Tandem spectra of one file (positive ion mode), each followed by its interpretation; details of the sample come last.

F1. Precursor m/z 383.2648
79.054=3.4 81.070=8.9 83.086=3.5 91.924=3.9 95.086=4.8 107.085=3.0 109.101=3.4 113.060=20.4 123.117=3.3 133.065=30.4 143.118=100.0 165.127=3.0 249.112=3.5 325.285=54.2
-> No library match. Formula: undetermined. By mass alone: 143.118 C7H15N2O+, 113.060 C6H9O2+, 81.070 C6H9+. Elutes at 345 s.

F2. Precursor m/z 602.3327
113.060=100.0 [C6H9O2+] 135.080=6.6 [C9H11O+] 161.096=11.7 [C11H13O+] 179.107=5.4 [C11H15O2+] 205.122=2.9 223.133=3.7 249.148=5.2 [C15H21O3+] 273.148=2.1 291.159=13.0 [C17H23O4+] 317.174=2.3
-> Tentatively C=C(C)C(=O)OCCOCCOCCOc1ccc(C(C)(C)c2ccc(OCCOCCOC(=O)C(=C)C)cc2)cc1 (C33H44O9, [M+NH4]+). Likely class: Benzene and substituted derivatives. Elutes at 328 s.
Chance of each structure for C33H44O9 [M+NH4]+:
  C=C(C)C(=O)OCCOCCOCCOc1ccc(C(C)(C)c2ccc(OCCOCCOC(=O)C(=C)C)cc2)cc1 68%
  none of these 32%

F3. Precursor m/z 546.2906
83.049=3.5 87.044=2.5 113.060=100.0 [C6H9O2+] 115.039=18.0 [C5H7O3+] 119.086=25.1 [C9H11+] 129.055=5.5 [C6H9O3+] 135.080=4.1 [C9H11O+] 153.091=5.1 [C9H13O2+] 157.086=7.1 [C8H13O3+] 179.107=4.5 [C11H15O2+] 355.175=3.4
-> Ion formula probably C26H44NO11+. Elutes at 303 s.

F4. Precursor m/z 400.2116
83.049=11.4 [C5H7O+] 93.070=13.9 [C7H9+] 101.060=6.3 [C5H9O2+] 113.060=74.9 [C6H9O2+] 121.065=100.0 [C8H9O+] 133.065=44.2 [C9H9O+] 135.080=35.8 [C9H11O+] 155.081=5.8 177.091=8.1 [C11H13O2+] 221.117=6.7 [C13H17O3+] 233.117=19.3 [C14H17O3+] 262.144=4.8 [C15H20NO3+] 372.027=20.5 400.212=14.6 [C23H30NO5+ precursor]
-> Ion formula probably C23H30NO5+. Elutes at 334 s.

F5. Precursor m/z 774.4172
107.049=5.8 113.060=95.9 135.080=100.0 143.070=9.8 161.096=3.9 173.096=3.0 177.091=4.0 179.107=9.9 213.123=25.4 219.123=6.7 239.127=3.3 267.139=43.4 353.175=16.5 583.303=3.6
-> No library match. Formula: undetermined. By mass alone: 143.070 C7H11O3+, 135.080 C9H11O+, 113.060 C6H9O2+, 107.049 C7H7O+. Elutes at 321 s.

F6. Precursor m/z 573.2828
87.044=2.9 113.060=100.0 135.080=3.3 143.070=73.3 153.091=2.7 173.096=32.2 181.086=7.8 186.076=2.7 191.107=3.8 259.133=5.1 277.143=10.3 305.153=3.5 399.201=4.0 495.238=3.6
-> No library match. Formula: undetermined. By mass alone: 143.070 C7H11O3+, 113.060 C6H9O2+. Elutes at 301 s.

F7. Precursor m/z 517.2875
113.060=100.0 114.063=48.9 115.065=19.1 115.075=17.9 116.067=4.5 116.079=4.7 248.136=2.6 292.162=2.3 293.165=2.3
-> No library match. Formula: undetermined. By mass alone: 115.075 C6H11O2+, 113.060 C6H9O2+. Elutes at 363 s.

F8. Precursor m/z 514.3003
87.044=4.2 [C4H7O2+] 113.060=43.5 [C6H9O2+] 119.086=7.6 [C9H11+] 121.065=5.4 [C8H9O+] 123.080=3.6 129.055=14.0 [C6H9O3+] 135.080=7.9 [C9H11O+] 135.117=2.2 149.096=3.9 161.096=13.5 [C11H13O+] 163.112=100.0 [C11H15O+] 179.107=4.5 [C11H15O2+] 203.144=3.5 219.174=91.3 [C15H23O+]
-> Ion C26H44NO9+, likely [M+NH4]+ of C26H40O9; structure open. Elutes at 357 s.

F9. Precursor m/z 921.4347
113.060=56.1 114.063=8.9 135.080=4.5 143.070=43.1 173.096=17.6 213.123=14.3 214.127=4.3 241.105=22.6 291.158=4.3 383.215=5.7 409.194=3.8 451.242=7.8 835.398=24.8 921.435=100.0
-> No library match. Formula: undetermined. By mass alone: 143.070 C7H11O3+, 135.080 C9H11O+, 113.060 C6H9O2+. Elutes at 345 s.

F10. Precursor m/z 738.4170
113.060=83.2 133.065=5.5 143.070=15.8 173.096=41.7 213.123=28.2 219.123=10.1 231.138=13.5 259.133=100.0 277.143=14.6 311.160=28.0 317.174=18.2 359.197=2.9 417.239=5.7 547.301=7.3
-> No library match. Formula: undetermined. By mass alone: 143.070 C7H11O3+, 113.060 C6H9O2+. Elutes at 316 s.

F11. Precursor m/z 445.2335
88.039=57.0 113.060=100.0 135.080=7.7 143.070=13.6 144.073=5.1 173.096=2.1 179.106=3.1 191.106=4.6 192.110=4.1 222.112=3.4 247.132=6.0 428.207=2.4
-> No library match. Formula candidates: C24H33N2O6+, score 0.73. If C24H33N2O6+: fragments: 247.132 C15H19O3+, 191.106 C12H15O2+, 143.070 C7H11O3+, 135.080 C9H11O+, 113.060 C6H9O2+, 88.039 C3H6NO2+. Elutes at 299 s.

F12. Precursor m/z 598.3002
87.044=3.0 113.060=7.9 [C6H9O2+] 135.080=2.5 143.070=100.0 [C7H11O3+] 173.096=44.4 [C12H13O+] 191.106=4.6 [C12H15O2+] 211.096=16.0 [C11H15O4+] 259.133=7.6 [C16H19O3+] 277.143=11.2 [C16H21O4+] 305.153=5.3 [C21H21O2+] 495.237=4.9 [C29H35O7+]
-> Tentatively C=C(C)C(=O)OCC(O)COc1ccc(C(C)(C)c2ccc(OCC(COC(=O)C(=C)C)OC(=O)C(=C)C)cc2)cc1 (C33H40O9, [M+NH4]+). Likely class: Benzene and substituted derivatives. Elutes at 360 s.
Chance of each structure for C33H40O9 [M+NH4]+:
  C=C(C)C(=O)OCC(O)COc1ccc(C(C)(C)c2ccc(OCC(COC(=O)C(=C)C)OC(=O)C(=C)C)cc2)cc1 70%
  C=C(C)OC(=O)CC(O)COc1ccc(C(C)(C)c2ccc(OCC(COC(=O)C(=C)C)OC(=O)C(=C)C)cc2)cc1 5%
  none of these 25%

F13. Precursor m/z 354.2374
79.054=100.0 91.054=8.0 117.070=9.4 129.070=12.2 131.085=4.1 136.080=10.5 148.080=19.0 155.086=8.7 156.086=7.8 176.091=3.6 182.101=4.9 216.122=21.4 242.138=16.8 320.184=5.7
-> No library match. Formula candidates: C18H32N3O4+, score 0.08. By mass alone: 129.070 C10H9+, 117.070 C9H9+, 91.054 C7H7+, 79.054 C6H7+. Elutes at 348 s.

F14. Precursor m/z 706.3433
87.044=2.2 89.060=3.0 113.060=13.7 [C6H9O2+] 133.086=4.4 [C6H13O3+] 135.080=2.9 143.070=100.0 [C7H11O3+] 173.096=44.8 [C12H13O+] 191.107=4.3 [C12H15O2+] 259.133=10.9 [C16H19O3+] 277.143=16.5 [C16H21O4+] 305.153=5.5 [C21H21O2+] 495.238=6.9 [C29H35O7+]
-> Ion C36H52NO13+, likely [M+NH4]+ of C36H48O13; structure open. Likely class: Benzene and substituted derivatives. This ion alone may not settle the call. Elutes at 306 s.

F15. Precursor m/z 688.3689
81.070=15.0 [C6H9+] 89.060=5.9 [C4H9O2+] 113.060=100.0 [C6H9O2+] 127.075=6.4 [C7H11O2+] 133.086=4.8 [C6H13O3+] 135.080=10.1 [C9H11O+] 153.091=9.2 [C9H13O2+] 161.096=34.7 [C11H13O+] 179.107=18.9 [C11H15O2+] 299.164=4.9 [C19H23O3+] 319.154=18.5 [C18H23O5+] 425.232=6.5 [C26H33O5+] 453.227=6.5 497.254=4.3
-> Ion formula probably C35H55NNaO11+. This ion alone may not settle the call. Elutes at 335 s.

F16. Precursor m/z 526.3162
89.060=6.8 97.065=8.0 [C6H9O+] 135.117=8.2 [C10H15+] 138.055=7.7 [C7H8NO2+] 150.055=12.2 [C8H8NO2+] 166.086=17.8 [C9H12NO2+] 178.086=95.8 [C10H12NO2+] 244.097=10.7 [C14H14NO3+] 300.159=13.1 [C18H22NO3+] 300.195=7.7 [C19H26NO2+] 312.159=6.6 [C19H22NO3+] 346.201=28.6 [C20H28NO4+] 358.201=100.0 [C21H28NO4+] 526.316=76.6 [C31H44NO6+ precursor]
-> Ion formula probably C31H44NO6+. Elutes at 353 s.

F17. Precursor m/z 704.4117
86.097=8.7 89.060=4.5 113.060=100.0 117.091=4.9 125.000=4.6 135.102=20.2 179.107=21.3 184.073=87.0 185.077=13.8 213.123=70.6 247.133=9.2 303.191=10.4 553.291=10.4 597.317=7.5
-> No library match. Formula: undetermined. By mass alone: 135.102 C6H15O3+, 113.060 C6H9O2+, 86.097 C5H12N+. Elutes at 339 s.

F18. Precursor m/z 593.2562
113.060=42.4 [C6H9O2+] 114.063=12.7 115.065=2.0 129.091=3.0 [C7H13O2+] 130.094=1.2 393.153=1.6 507.221=2.9 593.257=100.0 [C28H42NaO12+ precursor]
-> Ion formula probably C28H42NaO12+. Elutes at 308 s.

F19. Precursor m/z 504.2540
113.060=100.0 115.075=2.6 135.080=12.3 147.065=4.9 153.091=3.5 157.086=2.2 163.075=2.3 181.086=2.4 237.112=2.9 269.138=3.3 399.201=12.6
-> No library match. Formula: undetermined. By mass alone: 135.080 C9H11O+, 113.060 C6H9O2+. Elutes at 295 s.

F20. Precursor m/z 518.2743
89.060=4.4 113.060=100.0 [C6H9O2+] 131.070=3.0 135.080=2.6 161.081=10.6 [C7H13O4+] 179.107=11.2 [C11H15O2+] 207.102=3.1 247.133=7.8 [C15H19O3+] 295.154=2.3
-> Ion C28H40NO8+, likely [M+NH4]+ of C28H36O8; structure open. This scan alone may not settle the call. Elutes at 323 s.

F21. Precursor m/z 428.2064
113.060=100.0 [C6H9O2+] 135.081=3.3 161.096=4.3 [C11H13O+] 173.097=2.3 199.943=7.9 205.086=61.3 [C12H13O3+] 217.953=7.2 325.144=2.6 411.180=27.5 [C24H27O6+]
-> Ion C24H30NO6+, likely [M+NH4]+ of C24H26O6; structure open. Elutes at 312 s.

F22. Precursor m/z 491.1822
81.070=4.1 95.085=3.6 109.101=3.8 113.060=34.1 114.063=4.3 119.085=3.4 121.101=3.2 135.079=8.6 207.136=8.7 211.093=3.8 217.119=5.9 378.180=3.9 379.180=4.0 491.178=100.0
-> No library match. Formula: undetermined. By mass alone: 121.101 C9H13+, 119.085 C9H11+, 113.060 C6H9O2+, 109.101 C8H13+, 95.085 C7H11+, 81.070 C6H9+. Elutes at 367 s.

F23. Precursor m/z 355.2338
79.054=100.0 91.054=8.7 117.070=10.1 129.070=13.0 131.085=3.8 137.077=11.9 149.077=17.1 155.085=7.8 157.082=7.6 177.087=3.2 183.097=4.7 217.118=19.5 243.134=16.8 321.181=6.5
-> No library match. Formula candidates: C17H31N4O4+, score 0.20. By mass alone: 155.085 C12H11+, 129.070 C10H9+, 117.070 C9H9+, 91.054 C7H7+, 79.054 C6H7+. Elutes at 348 s.

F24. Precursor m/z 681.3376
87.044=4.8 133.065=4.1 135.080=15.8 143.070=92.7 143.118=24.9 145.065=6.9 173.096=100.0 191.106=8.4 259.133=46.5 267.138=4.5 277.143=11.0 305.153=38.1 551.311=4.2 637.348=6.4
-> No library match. Formula candidates: C37H49N2O10+, score 0.19. By mass alone: 143.118 C7H15N2O+, 143.070 C7H11O3+, 135.080 C9H11O+. Elutes at 349 s.

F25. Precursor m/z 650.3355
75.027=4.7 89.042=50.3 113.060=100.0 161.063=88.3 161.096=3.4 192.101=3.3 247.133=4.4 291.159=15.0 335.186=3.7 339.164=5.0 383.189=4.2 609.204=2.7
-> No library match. Formula candidates: C34H52NO9S+, score 0.55. If C34H52NO9S+: main product ions: 383.189 C20H31O5S+, 291.159 C17H23O4+, 247.133 C15H19O3+, 161.063 C7H13O2S+, 113.060 C6H9O2+, 89.042 C4H9S+, 75.027 C3H7S+. Elutes at 369 s.

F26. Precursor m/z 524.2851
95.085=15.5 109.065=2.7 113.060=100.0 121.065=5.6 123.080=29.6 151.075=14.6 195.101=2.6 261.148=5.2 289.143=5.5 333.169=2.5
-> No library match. Formula candidates: C27H42NO9+, score 0.89. If C27H42NO9+: main product ions: 289.143 C17H21O4+, 261.148 C16H21O3+, 151.075 C9H11O2+, 123.080 C8H11O+, 121.065 C8H9O+, 113.060 C6H9O2+, 95.085 C7H11+. Elutes at 333 s.

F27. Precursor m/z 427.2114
107.049=9.7 [C7H7O+] 113.060=6.3 [C6H9O2+] 119.049=7.0 [C8H7O+] 133.065=3.5 135.080=100.0 [C9H11O+] 143.070=32.3 [C7H11O3+] 145.065=6.0 [C10H9O+] 145.134=4.3 161.096=5.4 [C11H13O+] 171.081=2.4 173.096=78.9 [C12H13O+] 191.107=4.2 [C12H15O2+] 209.117=48.8 [C12H17O3+] 409.380=3.9
-> Tentatively C=C(C)C(=O)OCC(O)COc1ccc(C(C)(C)c2ccc(OCC3CO3)cc2)cc1 or a related isomer (C25H30O6, [M+H]+). Elutes at 306 s.
Chance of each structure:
  C=C(C)C(=O)OCC(O)COc1ccc(C(C)(C)c2ccc(OCC3CO3)cc2)cc1 as [M+H]+ 16%
  C=C(C)C(=O)OCC(O)COc1ccc(C(C)(C)c2ccc(OCC(O)CO)cc2)cc1 as [M+H-H2O]+ (in silico) 3%
  none of these 81%

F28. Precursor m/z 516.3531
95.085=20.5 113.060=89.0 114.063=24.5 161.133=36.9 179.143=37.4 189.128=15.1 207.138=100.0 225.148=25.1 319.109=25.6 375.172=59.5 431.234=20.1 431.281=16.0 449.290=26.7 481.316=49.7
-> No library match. Formula: undetermined. Precursor loses H2O + NH3 to 481.316. By mass alone: 161.133 C12H17+, 113.060 C6H9O2+, 95.085 C7H11+. Elutes at 366 s.

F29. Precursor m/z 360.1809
105.033=11.8 [C7H5O+] 113.060=22.8 [C6H9O2+] 121.101=3.0 134.060=2.6 152.070=7.2 [C8H10NO2+] 163.075=33.7 [C10H11O2+] 164.070=7.3 [C9H10NO2+] 169.122=15.7 [C10H17O2+] 180.102=18.1 [C10H14NO2+] 192.102=100.0 [C11H14NO2+]
-> Ion formula probably C20H26NO5+. This scan alone may not settle the call. Elutes at 322 s.
Chance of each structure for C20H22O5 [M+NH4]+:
  Di(propylene glycol) dibenzoate, CC(COCC(C)OC(=O)c1ccccc1)OC(=O)c1ccccc1 30%
  3-(2-benzoyloxypropoxy)propyl benzoate, CC(COCCCOC(=O)c1ccccc1)OC(=O)c1ccccc1 6%
  2-(2-benzoyloxypropoxy)propyl benzoate, CC(COC(=O)c1ccccc1)OCC(C)OC(=O)c1ccccc1 5%
  none of these 59%

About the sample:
Species: Homo sapiens
Mass spectrometer: Q Exactive
Study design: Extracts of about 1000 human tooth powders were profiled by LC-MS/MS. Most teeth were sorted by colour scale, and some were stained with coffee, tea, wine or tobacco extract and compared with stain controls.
Clinical group: no disease reported
Method: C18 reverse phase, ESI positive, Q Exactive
Extract: methanol-water (1:1)
Material: tooth powder
Project: phase2 1000 teeth
